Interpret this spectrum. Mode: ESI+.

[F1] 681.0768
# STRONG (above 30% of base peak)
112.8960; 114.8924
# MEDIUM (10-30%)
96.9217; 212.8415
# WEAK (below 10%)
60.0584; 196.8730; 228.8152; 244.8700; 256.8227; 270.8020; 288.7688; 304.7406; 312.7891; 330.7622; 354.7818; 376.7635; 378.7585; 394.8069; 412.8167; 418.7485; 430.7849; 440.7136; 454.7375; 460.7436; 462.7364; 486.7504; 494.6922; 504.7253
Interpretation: Likely inorganic or metal-containing ion. Estimated probability 0.65. Observed at 0.2 min.

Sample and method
Organism or sample type: Homo sapiens
Instrument: maXis
Study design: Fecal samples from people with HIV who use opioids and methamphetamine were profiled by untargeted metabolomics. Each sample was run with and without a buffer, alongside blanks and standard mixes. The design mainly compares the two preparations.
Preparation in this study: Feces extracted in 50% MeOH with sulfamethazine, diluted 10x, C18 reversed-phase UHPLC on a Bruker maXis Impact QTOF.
Material: feces
Treatment: with buffer
Method: C18 RP-UHPLC, Bruker maXis Impact
Clinical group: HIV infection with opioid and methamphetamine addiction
Extract: 50% methanol
Title: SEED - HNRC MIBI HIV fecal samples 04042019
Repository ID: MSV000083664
